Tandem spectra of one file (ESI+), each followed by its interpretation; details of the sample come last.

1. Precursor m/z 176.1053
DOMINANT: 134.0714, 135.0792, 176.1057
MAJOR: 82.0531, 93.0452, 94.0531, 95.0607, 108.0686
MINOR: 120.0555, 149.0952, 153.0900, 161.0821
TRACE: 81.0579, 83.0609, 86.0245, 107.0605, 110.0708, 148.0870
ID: Precursor loses HCN to 149.0952. By mass alone: 134.0714 C7H8N3+. Eluted at 29 s.

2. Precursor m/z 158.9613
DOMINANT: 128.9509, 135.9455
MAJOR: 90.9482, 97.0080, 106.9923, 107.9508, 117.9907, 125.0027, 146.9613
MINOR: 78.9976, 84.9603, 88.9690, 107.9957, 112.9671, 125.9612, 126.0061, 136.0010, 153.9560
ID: Probably not a sample metabolite as such: iron adduct ion, FeC3H5NO3+. (p = 0.97). Eluted at 32 s.

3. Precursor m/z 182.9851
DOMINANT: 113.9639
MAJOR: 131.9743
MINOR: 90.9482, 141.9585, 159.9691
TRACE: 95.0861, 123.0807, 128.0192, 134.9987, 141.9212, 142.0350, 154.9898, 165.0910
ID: Reads as inorganic or metal-containing ion. This scan alone may not settle the call. (p = 0.78). Eluted at 32 s.

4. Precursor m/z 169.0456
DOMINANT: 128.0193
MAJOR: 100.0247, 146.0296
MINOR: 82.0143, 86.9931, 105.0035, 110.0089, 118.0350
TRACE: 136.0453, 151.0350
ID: Probably not a sample metabolite as such: magnesium adduct ion, MgC5H9N2O3+. (p = 0.93). Eluted at 33 s.

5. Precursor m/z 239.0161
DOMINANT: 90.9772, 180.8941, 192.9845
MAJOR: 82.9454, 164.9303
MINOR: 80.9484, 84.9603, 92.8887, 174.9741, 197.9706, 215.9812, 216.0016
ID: Reads as inorganic or metal-containing ion. (p = 0.80). Eluted at 35 s.

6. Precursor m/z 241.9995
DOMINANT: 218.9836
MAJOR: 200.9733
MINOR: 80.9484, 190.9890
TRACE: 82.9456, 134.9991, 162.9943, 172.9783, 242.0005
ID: Reads as inorganic or metal-containing ion. (p = 0.80). Eluted at 35 s.

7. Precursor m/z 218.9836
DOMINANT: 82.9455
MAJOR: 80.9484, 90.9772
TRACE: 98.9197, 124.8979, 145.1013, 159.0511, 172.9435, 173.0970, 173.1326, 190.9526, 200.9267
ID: Reads as inorganic or metal-containing ion. (p = 0.80). Eluted at 36 s.

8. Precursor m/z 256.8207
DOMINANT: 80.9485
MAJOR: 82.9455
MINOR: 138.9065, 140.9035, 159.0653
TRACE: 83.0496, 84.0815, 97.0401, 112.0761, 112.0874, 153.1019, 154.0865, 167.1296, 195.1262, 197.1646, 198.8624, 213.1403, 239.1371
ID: Reads as inorganic or metal-containing ion. (p = 0.80). Eluted at 38 s.

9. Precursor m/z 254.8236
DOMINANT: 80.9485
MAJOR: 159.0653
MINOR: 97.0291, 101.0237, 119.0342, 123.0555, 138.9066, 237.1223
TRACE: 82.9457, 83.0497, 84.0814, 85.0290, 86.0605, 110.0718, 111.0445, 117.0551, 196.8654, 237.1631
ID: Probably not a sample metabolite as such: salt cluster ion, Cl4Na5+. (p = 0.91). Eluted at 38 s.

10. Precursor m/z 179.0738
DOMINANT: 117.0549
MAJOR: 75.0447
MINOR: 89.0239, 99.0445, 137.0708, 161.0960, 162.0912
TRACE: 87.0446, 120.0810, 122.0603, 134.0963, 136.0884, 138.0912, 161.0706
ID: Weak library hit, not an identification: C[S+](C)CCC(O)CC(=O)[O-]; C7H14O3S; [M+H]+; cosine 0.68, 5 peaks. Candidate ion formulas, none certain: C7H15O3S+ (score 0.31, explains 42%). By mass alone: 117.0549 C5H9O3+, 89.0239 C3H5O3+. Eluted at 38 s.

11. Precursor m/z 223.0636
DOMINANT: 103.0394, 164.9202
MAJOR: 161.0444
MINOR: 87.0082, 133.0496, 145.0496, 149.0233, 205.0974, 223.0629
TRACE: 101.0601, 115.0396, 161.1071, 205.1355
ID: By mass alone: 133.0496 C5H9O4+, 103.0394 C4H7O3+, 87.0082 C3H3O3+. Eluted at 42 s.

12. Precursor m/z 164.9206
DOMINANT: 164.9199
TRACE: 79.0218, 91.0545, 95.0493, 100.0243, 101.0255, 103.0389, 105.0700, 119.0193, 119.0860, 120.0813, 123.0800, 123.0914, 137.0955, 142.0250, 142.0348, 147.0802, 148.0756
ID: No confident match or formula. Eluted at 42 s.

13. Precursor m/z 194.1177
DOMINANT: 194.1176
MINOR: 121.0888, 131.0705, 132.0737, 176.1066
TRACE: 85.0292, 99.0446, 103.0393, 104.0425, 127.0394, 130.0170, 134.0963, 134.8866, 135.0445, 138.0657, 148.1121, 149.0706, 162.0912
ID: Ion formula probably C11H16NO2+. Eluted at 43 s.

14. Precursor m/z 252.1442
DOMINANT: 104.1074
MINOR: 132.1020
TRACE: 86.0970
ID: Candidate ion formulas, none certain: C10H22NO6+ (score 0.86, explains 74%). By mass alone: 132.1020 C6H14NO2+, 104.1074 C5H14NO+. Eluted at 43 s.

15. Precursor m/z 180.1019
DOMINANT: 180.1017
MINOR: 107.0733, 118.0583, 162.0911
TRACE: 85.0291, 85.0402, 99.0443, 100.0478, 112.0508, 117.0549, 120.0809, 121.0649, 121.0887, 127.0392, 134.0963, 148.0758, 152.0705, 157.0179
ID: C10H14NO2+; most likely C10H13NO2 as [M+H]+. No structure assigned. (p = 0.75). Eluted at 44 s.
Peak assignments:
m/z 85.0291 C4H5O2+
m/z 99.0443 C5H7O2+
m/z 107.0733 C7H9N+•
m/z 120.0809 C8H10N+
m/z 121.0649 C8H9O+
m/z 134.0963 C9H12N+
m/z 148.0758 C9H10NO+
m/z 152.0705 C8H10NO2+
m/z 162.0911 C10H12NO+
m/z 180.1017 C10H14NO2+ precursor

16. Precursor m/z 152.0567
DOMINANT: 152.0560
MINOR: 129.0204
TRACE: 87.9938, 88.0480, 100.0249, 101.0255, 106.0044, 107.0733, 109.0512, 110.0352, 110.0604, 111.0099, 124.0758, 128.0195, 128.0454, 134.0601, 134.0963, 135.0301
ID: The ion is C5H6N5O+. Eluted at 44 s.

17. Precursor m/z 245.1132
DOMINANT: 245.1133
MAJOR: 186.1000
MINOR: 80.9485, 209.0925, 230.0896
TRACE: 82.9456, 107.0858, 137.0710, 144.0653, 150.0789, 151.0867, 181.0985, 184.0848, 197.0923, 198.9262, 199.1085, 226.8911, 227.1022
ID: Likely Palythine, COC1=C(NCC(=O)O)CC(O)(CO)CC1=N (C10H16N2O5, [M+H]+). Likely class: Carboxylic acids and derivatives. (p = 0.76). Eluted at 44 s.
Peak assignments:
m/z 107.0858 C8H11+
m/z 137.0710 C7H9N2O+
m/z 144.0653 C6H10NO3+
m/z 151.0867 C8H11N2O+
m/z 181.0985 C9H13N2O2+
m/z 197.0923 C9H13N2O3+
m/z 199.1085 C9H15N2O3+
m/z 209.0925 C10H13N2O3+
m/z 227.1022 C10H15N2O4+
m/z 230.0896 C9H14N2O5+•
m/z 245.1133 C10H17N2O5+ precursor
Chance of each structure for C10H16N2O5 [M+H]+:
0.76 Palythine, COC1=C(NCC(=O)O)CC(O)(CO)CC1=N
0.24 not listed

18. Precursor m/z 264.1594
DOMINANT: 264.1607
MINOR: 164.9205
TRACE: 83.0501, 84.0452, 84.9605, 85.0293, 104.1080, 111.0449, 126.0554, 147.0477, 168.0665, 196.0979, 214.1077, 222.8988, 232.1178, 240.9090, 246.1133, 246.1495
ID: Ion formula probably C15H22NO3+. Eluted at 44 s.

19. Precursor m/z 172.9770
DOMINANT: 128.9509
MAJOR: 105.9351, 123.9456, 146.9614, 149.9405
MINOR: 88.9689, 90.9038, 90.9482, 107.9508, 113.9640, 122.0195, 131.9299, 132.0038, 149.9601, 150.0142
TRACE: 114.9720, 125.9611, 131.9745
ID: Reads as inorganic or metal-containing ion. (p = 0.80). Eluted at 47 s.

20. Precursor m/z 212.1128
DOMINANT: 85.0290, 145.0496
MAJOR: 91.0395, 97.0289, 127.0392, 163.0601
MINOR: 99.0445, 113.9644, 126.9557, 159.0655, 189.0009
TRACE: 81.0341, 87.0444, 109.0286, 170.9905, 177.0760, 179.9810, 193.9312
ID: [M+NH4]+ of C7H14O6; a weak lead is Methyl beta-galactoside, COC1OC(CO)C(O)C(O)C1O or something close to it. Likely class: Organooxygen compounds. (p = 0.50). Eluted at 48 s.
Peak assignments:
m/z 85.0290 C4H5O2+
m/z 87.0444 C4H7O2+
m/z 91.0395 C3H7O3+
m/z 97.0289 C5H5O2+
m/z 99.0445 C5H7O2+
m/z 109.0286 C6H5O2+
m/z 127.0392 C6H7O3+
m/z 145.0496 C6H9O4+
m/z 159.0655 C7H11O4+
m/z 163.0601 C6H11O5+
m/z 177.0760 C7H13O5+
Chance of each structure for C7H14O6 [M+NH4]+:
0.50 Methyl beta-galactoside, COC1OC(CO)C(O)C(O)C1O
0.11 1-(5-hydroxy-4-methoxy-1,3-dioxan-2-yl)ethane-1,2-diol, COC1OC(C(O)CO)OCC1O
0.39 not listed

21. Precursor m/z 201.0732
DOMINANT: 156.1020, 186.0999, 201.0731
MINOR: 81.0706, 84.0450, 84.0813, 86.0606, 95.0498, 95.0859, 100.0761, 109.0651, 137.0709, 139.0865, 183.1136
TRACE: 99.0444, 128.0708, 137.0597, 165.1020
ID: Ion formula probably C7H14NaO5+. This scan alone may not settle the call. Eluted at 50 s.

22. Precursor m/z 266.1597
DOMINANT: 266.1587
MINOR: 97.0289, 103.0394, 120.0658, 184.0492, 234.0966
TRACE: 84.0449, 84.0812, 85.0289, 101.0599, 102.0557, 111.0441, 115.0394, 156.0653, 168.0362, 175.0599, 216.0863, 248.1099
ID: By mass alone: 120.0658 C4H10NO3+, 103.0394 C4H7O3+, 102.0557 C4H8NO2+, 101.0599 C5H9O2+, 84.0812 C5H10N+, 84.0449 C4H6NO+. Eluted at 51 s.

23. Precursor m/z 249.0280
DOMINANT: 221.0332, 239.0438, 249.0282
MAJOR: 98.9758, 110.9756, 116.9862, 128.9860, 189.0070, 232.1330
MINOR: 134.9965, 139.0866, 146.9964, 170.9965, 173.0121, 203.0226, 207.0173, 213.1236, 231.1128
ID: Probably not a sample metabolite as such: calcium adduct ion, CaC7H13O7+. (p = 0.84). Eluted at 53 s.

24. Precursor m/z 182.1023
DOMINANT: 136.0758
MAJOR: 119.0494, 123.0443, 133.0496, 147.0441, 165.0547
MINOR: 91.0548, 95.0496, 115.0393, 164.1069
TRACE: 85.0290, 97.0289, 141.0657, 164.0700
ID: C6H16NO5+; most likely C6H12O5 as [M+NH4]+. No structure assigned. Much of the strong signal is not assigned to this ion. Eluted at 54 s.

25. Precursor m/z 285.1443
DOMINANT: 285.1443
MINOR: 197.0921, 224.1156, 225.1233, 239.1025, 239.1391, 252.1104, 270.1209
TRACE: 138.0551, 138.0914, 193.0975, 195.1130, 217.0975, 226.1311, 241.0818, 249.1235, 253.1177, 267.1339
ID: Likely Palythene, CC=CNC1=C(OC)C(=NCC(=O)O)CC(O)(CO)C1 (C13H20N2O5, [M+H]+). Likely class: Carboxylic acids and derivatives. (p = 0.76). Eluted at 54 s.
Peak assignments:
m/z 138.0551 C7H8NO2+
m/z 138.0914 C8H12NO+
m/z 193.0975 C10H13N2O2+
m/z 195.1130 C10H15N2O2+
m/z 197.0921 C9H13N2O3+
m/z 224.1156 C11H16N2O3+•
m/z 225.1233 C11H17N2O3+ from *N=C1CC(O)(CO)CC(NC=CC)=C1OC
m/z 226.1311 C11H18N2O3+•
m/z 239.1025 C11H15N2O4+
m/z 239.1391 C12H19N2O3+
m/z 241.0818 C10H13N2O5+
m/z 249.1235 C13H17N2O3+
m/z 252.1104 C12H16N2O4+•
m/z 267.1339 C13H19N2O4+
m/z 270.1209 C12H18N2O5+•
m/z 285.1443 C13H21N2O5+ precursor
Chance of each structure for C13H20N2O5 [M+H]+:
0.76 Palythene, CC=CNC1=C(OC)C(=NCC(=O)O)CC(O)(CO)C1
0.24 not listed

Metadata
Source given for the study: environmental samples
Instrument: Q Exactive
Sample metadata: time: 20 h; storage ph: 7; dose: 100 ng; treatment: xenobiotic mix spike; material: seawater extracted on PPL resin; setting: coastal seawater pier
Data set: Ocean Xenobiotoc PPL Extraction Efficiency Experiment
MassIVE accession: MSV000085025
